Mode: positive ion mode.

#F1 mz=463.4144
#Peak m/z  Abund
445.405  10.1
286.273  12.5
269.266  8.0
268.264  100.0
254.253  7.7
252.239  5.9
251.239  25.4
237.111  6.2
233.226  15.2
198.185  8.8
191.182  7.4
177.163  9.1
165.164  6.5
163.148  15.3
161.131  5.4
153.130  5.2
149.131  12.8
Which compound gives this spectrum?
The ion is C30H55O3+. This scan alone may not settle the call. Some main peaks are unassigned, so the spectrum may be mixed. It comes off at 6.6 min.

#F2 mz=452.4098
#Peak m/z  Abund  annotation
272.258  11.3  C16H34NO2+ (C12H20O lost)
255.251  18.6
254.248  100.0  C16H32NO+ (C12H22O2 lost)
240.233  3.0
238.224  2.1
237.219  6.9
226.217  3.5
219.210  6.9  C16H27+
212.200  6.2  C13H26NO+
181.158  2.2
170.153  2.6
163.146  5.6
161.131  2.8
156.139  2.6
149.132  3.7
What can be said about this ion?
Tentative composition C28H54NO3+. Estimated probability 0.70. It comes off at 6.3 min.

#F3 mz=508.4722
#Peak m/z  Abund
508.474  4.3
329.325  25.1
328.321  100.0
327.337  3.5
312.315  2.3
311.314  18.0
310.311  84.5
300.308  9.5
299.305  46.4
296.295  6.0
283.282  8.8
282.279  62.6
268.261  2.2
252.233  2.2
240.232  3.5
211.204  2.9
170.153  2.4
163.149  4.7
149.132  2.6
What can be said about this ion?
Tentative formulas, best first: C32H62NO3+, score 0.82. Assuming C32H62NO3+: main product ions: 328.321 C20H42NO2+, 310.311 C20H40NO+, 296.295 C19H38NO+, 282.279 C18H36NO+. It comes off at 6.5 min.

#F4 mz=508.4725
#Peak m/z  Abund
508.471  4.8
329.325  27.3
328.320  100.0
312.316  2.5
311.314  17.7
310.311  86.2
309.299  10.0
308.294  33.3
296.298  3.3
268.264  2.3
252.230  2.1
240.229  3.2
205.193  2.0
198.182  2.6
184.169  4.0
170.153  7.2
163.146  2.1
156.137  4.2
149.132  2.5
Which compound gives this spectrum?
Tentative formulas, best first: C32H62NO3+, score 0.86. Assuming C32H62NO3+: main product ions: 328.320 C20H42NO2+, 310.311 C20H40NO+, 308.294 C20H38NO+, 170.153 C10H20NO+, 156.137 C9H18NO+. It comes off at 6.6 min.

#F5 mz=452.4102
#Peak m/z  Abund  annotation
272.257  10.9  C16H34NO2+ (C12H20O lost)
255.252  17.3
254.248  100.0  C16H32NO+ (C12H22O2 lost)
240.232  2.8
238.222  3.7
237.221  21.2  C16H29O+
226.215  2.1
220.212  3.3
219.210  16.3  C16H27+
212.237  3.2
184.169  3.0
181.157  2.1
177.163  3.2
170.155  2.8
163.148  7.0  C12H19+
156.138  2.6
153.127  2.4
149.132  6.8  C11H17+
What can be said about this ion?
Tentative composition C28H54NO3+. Estimated probability 0.70. It comes off at 6.3 min.

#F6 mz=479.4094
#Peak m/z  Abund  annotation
300.290  36.5
283.283  19.1
282.279  100.0
265.251  9.2  C18H33O+
264.239  15.2
263.237  75.5  C18H31O+
247.241  6.7  C18H31+
246.229  15.9
245.226  84.6  C18H29+
221.227  12.3
219.211  8.2  C16H27+
207.174  11.2  C14H23O+
205.194  5.6  C15H25+
203.180  9.3
193.158  17.5  C13H21O+
189.163  23.0  C14H21+
181.158  12.6  C12H21O+
179.178  13.7
179.142  23.9  C12H19O+
177.163  7.8  C13H21+
176.151  6.5
175.148  38.7  C13H19+
167.142  12.6  C11H19O+
165.163  14.2  C12H21+
165.127  25.8  C11H17O+
163.148  43.1  C12H19+
162.135  7.2
161.132  51.3  C12H17+
156.139  5.4
153.127  12.2  C10H17O+
151.147  15.8  C11H19+
151.111  24.9  C10H15O+
150.135  5.4
149.132  41.3  C11H17+
148.120  6.9
147.116  58.1  C11H15+
Identity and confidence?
The ion is C30H55O4+. Class: Fatty Acyls. Estimated probability 0.99. It comes off at 6.3 min.

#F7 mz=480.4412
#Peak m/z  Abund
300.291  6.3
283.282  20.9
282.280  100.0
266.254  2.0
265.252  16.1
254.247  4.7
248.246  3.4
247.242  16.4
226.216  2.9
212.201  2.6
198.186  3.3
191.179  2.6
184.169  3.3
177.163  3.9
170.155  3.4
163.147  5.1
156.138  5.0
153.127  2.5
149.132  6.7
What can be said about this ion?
Tentative composition C30H58NO3+. It comes off at 6.5 min.

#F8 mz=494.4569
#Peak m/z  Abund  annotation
494.452  6.3  C31H60NO3+ precursor
492.441  2.4
315.310  14.2
314.304  45.4  C19H40NO2+ (C12H20O lost)
313.293  2.7
312.290  20.3
301.291  2.5
300.291  10.4
298.303  2.1
297.297  20.6
296.295  100.0  C19H38NO+ (C12H22O2 lost)
296.218  2.0
295.290  3.5
294.279  6.7  C19H36NO+
286.276  4.4
283.282  10.4
282.278  50.0  C18H36NO+
268.262  11.6  C17H34NO+
265.249  3.6
255.243  2.1
254.248  8.0  C16H32NO+
247.238  3.3
240.232  7.4  C15H30NO+
226.214  3.1
223.204  2.3
219.215  2.2
212.199  3.8
198.185  3.1
195.175  2.2
191.178  2.1
184.170  5.8
170.153  2.9
163.149  7.1
156.136  7.6
149.132  4.6  C11H17+
What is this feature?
Tentative composition C31H60NO3+. Estimated probability 0.77. It comes off at 6.7 min.

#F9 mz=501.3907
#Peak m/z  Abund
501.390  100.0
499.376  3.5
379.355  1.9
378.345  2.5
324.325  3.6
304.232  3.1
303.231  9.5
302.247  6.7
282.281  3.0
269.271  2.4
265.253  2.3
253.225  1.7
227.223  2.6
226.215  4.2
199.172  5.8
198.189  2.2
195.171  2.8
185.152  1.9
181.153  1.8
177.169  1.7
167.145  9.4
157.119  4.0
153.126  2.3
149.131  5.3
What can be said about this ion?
The ion is C30H54NaO4+. Another ion of the same compound would help confirm this. It comes off at 6.3 min.

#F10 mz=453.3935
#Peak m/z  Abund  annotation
361.313  4.8
255.233  7.7
254.248  7.2
199.169  14.7  C12H23O2+
187.036  24.6
182.163  7.1
181.157  57.0  C12H21O+
164.150  11.0
163.147  100.0  C12H19+
Best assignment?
Tentatively 3-[(Z)-dodec-5-enoyl]oxyhexadecanoic acid, CCCCCCC=CCCCC(=O)OC(CCCCCCCCCCCCC)CC(=O)O or a related isomer (C28H52O4, [M+H]+). Class: Fatty Acyls. Estimated probability 0.60. It comes off at 6.7 min.
Possible structures for C28H52O4 [M+H]+ (probability): 3-[(Z)-dodec-5-enoyl]oxyhexadecanoic acid, CCCCCCC=CCCCC(=O)OC(CCCCCCCCCCCCC)CC(=O)O (60%); 3-[(Z)-hexadec-9-enoyl]oxydodecanoic acid, CCCCCCC=CCCCCCCCC(=O)OC(CCCCCCCCC)CC(=O)O (10%); 7-[(Z)-hexadec-9-enoyl]oxydodecanoic acid, CCCCCCC=CCCCCCCCC(=O)OC(CCCCC)CCCCCC(=O)O (4%); not listed (26%)

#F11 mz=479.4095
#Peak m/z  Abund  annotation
300.289  11.6
283.283  19.7
282.279  100.0
265.253  9.6  C18H33O+
264.240  14.3
263.237  79.2  C18H31O+
247.240  7.2  C18H31+
246.230  19.2
245.226  91.7  C18H29+
221.226  11.7  C16H29+
221.190  4.6  C15H25O+
219.211  12.6
207.173  9.8  C14H23O+
203.179  7.8  C15H23+
193.159  16.7
189.163  24.1  C14H21+
181.158  16.7  C12H21O+
179.179  15.1  C13H23+
179.143  26.3  C12H19O+
177.163  10.1  C13H21+
176.151  6.6
175.148  35.6  C13H19+
167.143  13.8  C11H19O+
165.162  15.2  C12H21+
165.127  26.1  C11H17O+
164.151  6.2
163.147  39.3  C12H19+
162.136  7.4
161.132  49.7  C12H17+
153.127  10.2  C10H17O+
151.148  15.7  C11H19+
151.112  28.4  C10H15O+
150.136  5.1
149.132  37.0  C11H17+
148.120  6.4
147.116  59.3  C11H15+
What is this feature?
The ion is C30H55O4+. Class: Fatty Acyls. Estimated probability 0.99. It comes off at 6.4 min.

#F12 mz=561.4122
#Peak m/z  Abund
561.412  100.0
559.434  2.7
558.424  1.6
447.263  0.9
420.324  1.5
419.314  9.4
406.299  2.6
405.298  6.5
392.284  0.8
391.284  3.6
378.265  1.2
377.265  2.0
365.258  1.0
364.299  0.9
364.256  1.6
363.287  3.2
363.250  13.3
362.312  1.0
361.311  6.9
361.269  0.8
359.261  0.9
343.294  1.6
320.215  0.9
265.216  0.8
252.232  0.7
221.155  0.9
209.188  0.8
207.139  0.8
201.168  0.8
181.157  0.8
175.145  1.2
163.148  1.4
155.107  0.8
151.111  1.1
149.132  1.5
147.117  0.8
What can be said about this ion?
By mass alone: 163.148 C12H19+, 151.111 C10H15O+, 149.132 C11H17+, 147.117 C11H15+. It comes off at 6.5 min.

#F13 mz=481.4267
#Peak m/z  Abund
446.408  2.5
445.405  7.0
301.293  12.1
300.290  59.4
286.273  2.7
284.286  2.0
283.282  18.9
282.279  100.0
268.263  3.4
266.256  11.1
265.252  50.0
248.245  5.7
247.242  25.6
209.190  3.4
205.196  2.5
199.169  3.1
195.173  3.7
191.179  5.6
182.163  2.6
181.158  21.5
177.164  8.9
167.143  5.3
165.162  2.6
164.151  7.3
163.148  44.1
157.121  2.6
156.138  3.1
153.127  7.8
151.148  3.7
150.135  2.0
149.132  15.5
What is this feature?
The ion is C30H57O4+. It comes off at 6.7 min.

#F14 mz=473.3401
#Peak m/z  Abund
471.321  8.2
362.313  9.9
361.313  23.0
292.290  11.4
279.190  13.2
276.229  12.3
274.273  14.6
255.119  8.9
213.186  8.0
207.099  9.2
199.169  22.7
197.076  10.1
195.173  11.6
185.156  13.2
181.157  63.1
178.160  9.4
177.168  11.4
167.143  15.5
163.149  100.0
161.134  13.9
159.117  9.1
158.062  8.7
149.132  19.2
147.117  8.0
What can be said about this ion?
By mass alone: 167.143 C11H19O+, 149.132 C11H17+, 147.117 C11H15+. It comes off at 6.4 min.

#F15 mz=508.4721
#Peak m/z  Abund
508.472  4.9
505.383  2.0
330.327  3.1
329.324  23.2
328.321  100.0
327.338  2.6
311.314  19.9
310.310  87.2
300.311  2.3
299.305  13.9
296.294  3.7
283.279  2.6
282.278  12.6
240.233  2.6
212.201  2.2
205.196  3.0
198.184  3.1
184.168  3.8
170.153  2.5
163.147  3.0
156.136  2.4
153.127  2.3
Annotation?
Tentative formulas, best first: C32H62NO3+, score 0.76. Assuming C32H62NO3+: main product ions: 328.321 C20H42NO2+, 310.310 C20H40NO+, 282.278 C18H36NO+. It comes off at 6.5 min.

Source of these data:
Instrument: maXis
Run type: standard
Method: LC-MS/MS, maXis Q-ToF, positive mode
Material: synthetic acyl ester mixture with fatty acid C12:1
Dataset: Synthetic mixtures of acyl esters
MassIVE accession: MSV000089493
